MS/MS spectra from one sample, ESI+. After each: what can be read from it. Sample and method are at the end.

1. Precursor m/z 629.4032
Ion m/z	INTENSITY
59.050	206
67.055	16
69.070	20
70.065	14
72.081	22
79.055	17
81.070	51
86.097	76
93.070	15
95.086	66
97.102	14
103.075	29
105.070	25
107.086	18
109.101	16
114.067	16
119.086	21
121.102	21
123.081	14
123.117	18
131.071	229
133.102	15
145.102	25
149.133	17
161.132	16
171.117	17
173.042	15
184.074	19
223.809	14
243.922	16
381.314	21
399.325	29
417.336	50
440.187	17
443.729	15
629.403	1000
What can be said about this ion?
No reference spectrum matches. Ranked ion formulas (unconfirmed): C33H53N6O6+, score 0.11. By mass alone: 131.071 C6H11O3+, 95.086 C7H11+, 86.097 C5H12N+, 81.070 C6H9+, 59.050 C3H7O+. RT 4.5 min.

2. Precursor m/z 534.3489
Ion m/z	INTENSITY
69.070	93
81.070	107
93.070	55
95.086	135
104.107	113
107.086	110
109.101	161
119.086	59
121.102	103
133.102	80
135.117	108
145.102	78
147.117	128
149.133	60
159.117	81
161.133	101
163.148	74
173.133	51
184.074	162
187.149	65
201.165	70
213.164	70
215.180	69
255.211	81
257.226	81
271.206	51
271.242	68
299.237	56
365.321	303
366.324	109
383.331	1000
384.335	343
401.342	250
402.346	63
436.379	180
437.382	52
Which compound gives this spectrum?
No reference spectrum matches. No formula scored well. By mass alone: 147.117 C11H15+, 109.101 C8H13+, 107.086 C8H11+, 104.107 C5H14NO+, 95.086 C7H11+. RT 4.5 min.

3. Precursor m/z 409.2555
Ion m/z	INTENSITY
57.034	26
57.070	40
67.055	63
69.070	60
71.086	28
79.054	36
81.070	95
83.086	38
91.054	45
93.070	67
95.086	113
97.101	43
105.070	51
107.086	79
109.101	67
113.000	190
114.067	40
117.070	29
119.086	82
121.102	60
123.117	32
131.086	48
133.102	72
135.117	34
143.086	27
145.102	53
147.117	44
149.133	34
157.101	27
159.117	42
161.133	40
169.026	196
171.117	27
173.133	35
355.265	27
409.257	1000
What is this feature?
C21H38NaO6+; most likely C21H38O6 as [M+Na]+. No structure assigned. Another ion of the same compound would help confirm this. (p = 0.77). RT 4.5 min.

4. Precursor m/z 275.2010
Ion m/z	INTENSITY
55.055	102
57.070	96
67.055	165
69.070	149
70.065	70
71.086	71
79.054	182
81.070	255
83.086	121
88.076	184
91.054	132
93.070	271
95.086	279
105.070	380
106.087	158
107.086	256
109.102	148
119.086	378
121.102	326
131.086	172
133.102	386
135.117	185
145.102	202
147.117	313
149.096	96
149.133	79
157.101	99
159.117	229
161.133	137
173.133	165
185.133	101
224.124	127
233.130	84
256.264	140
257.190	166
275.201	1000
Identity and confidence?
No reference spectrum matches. No formula scored well. Mass differences fit H2O to 257.190. By mass alone: 147.117 C11H15+, 133.102 C10H13+, 121.102 C9H13+, 119.086 C9H11+, 105.070 C8H9+. RT 4.6 min.

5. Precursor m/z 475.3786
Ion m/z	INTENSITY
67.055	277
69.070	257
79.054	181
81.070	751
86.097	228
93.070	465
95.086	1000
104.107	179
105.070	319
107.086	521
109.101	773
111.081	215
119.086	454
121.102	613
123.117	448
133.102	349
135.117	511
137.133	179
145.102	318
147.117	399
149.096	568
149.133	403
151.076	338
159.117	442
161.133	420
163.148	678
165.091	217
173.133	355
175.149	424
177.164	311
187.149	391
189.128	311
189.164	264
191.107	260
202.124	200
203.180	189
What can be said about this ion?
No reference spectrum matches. No formula scored well. By mass alone: 163.148 C12H19+, 121.102 C9H13+, 109.101 C8H13+, 95.086 C7H11+, 81.070 C6H9+. RT 4.6 min.

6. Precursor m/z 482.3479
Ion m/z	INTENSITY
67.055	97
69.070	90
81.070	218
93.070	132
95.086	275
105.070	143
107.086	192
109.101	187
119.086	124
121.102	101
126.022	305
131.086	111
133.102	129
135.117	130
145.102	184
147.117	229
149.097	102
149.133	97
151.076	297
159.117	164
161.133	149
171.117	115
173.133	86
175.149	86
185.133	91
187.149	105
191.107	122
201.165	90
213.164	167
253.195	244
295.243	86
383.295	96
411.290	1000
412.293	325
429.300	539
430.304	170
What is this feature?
Fragment formulas: 429.300 C27H41O4+, 411.290 C27H39O3+, 253.195 C19H25+, 151.076 C9H11O2+, 147.117 C11H15+, 95.086 C7H11+. Tentative composition C27H48NO6+. (p = 0.65). RT 4.6 min.

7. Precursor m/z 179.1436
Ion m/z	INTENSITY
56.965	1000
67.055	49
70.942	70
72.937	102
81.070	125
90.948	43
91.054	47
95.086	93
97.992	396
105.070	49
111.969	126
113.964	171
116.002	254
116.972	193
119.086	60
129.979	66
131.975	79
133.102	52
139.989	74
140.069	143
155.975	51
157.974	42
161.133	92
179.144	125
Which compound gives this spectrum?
Tentative composition C12H19O+. Possibly formed in the source. Much of the strong signal is not assigned to this ion. RT 4.7 min.

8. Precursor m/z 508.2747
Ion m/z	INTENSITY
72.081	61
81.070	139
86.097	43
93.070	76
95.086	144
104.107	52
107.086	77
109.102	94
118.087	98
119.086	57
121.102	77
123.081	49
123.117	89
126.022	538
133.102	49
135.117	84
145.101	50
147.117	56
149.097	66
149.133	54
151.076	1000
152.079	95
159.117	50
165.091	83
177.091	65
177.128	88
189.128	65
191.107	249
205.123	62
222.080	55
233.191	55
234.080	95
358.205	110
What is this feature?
Assigned ions: 151.076 C9H11O2+, 126.022 C2H8NO3S+. C27H42NO6S+; most likely C27H41NO6S as [M+H]+. No structure assigned. (p = 0.90). RT 4.7 min.
Ranked candidates for C27H41NO6S [M+H]+: CC(=CCCC1(C)CCc2cc(O)c(C)c(C)c2O1)CCC=C(C)CCC(=O)NCCS(=O)(=O)O (in silico) 0.21; something else 0.79

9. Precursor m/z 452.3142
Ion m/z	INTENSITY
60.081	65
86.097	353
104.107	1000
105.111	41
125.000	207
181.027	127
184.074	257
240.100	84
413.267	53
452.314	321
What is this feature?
C22H47NO6P+; most likely C22H46NO6P as [M+H]+. No structure assigned. (p = 0.96). RT 4.9 min.

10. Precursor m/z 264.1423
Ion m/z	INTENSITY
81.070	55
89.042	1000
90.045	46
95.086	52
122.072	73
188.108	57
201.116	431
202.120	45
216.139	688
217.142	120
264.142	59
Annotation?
Tentative composition C15H22NOS+. (p = 0.68). RT 5.0 min.

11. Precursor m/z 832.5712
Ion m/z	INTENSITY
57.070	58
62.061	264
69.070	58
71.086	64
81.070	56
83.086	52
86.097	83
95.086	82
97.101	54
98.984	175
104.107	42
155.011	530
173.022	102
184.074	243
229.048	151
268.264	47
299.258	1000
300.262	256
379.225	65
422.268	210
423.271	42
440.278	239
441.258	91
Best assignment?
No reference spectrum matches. No formula scored well. By mass alone: 95.086 C7H11+, 86.097 C5H12N+, 71.086 C5H11+, 62.061 C2H8NO+, 57.070 C4H9+. RT 5.0 min.

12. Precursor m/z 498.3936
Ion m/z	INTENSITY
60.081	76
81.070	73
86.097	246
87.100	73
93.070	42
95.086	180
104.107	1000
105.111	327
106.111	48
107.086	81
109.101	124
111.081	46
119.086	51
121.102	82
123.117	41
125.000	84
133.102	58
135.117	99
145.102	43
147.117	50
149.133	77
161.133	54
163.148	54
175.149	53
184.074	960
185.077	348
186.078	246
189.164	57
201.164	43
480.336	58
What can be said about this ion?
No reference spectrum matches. No formula scored well. By mass alone: 135.117 C10H15+, 109.101 C8H13+, 104.107 C5H14NO+, 95.086 C7H11+, 86.097 C5H12N+. Possible markers: 104.107 (choline). RT 5.1 min.

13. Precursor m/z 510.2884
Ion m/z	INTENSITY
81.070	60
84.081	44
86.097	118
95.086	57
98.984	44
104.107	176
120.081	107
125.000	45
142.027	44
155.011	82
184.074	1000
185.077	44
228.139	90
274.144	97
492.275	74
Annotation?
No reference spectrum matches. No formula scored well. By mass alone: 120.081 C8H10N+, 104.107 C5H14NO+, 95.086 C7H11+, 86.097 C5H12N+, 81.070 C6H9+. Possible markers: 104.107 (choline). RT 5.2 min.

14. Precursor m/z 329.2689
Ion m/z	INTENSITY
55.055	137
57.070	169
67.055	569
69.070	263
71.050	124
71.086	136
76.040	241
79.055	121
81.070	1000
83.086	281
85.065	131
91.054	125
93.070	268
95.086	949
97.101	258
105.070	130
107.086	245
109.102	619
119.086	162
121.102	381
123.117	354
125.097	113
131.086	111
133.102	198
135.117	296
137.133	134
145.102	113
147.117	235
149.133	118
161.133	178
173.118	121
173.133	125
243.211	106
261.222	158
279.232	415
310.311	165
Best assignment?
Main product ions: 109.102 C8H13+, 95.086 C7H11+, 81.070 C6H9+. C19H37O4+; most likely C19H36O4 as [M+H]+. No structure assigned. (p = 0.85). RT 5.3 min.

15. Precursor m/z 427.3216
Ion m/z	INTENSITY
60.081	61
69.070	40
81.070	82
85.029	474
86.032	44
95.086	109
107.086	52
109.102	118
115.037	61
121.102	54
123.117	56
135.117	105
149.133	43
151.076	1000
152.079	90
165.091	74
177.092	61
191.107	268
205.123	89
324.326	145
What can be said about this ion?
Assigned ions: 191.107 C12H15O2+, 151.076 C9H11O2+, 109.102 C8H13+, 85.029 C4H5O2+. C28H43O3+; most likely C28H42O3 as [M+H]+. No structure assigned. (p = 0.80). RT 5.4 min.

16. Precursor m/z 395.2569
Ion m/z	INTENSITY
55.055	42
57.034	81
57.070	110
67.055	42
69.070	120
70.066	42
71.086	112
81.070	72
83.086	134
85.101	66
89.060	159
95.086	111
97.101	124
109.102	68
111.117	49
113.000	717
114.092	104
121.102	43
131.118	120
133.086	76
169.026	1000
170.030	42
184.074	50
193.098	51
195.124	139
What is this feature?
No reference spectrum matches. No formula scored well. By mass alone: 131.118 C6H15N2O+, 97.101 C7H13+, 89.060 C4H9O2+, 83.086 C6H11+, 69.070 C5H9+. Possible markers: 89.060 (polyethylene glycol unit). RT 5.6 min.

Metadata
Species: Mus musculus
Instrument: Q-Exactive
Preparation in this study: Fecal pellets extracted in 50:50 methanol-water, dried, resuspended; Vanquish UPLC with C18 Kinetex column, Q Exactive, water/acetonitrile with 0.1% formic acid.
Sample: material: feces
Study: assorted dataset
Tags: hypoxia atherosclerosis sleep apnea
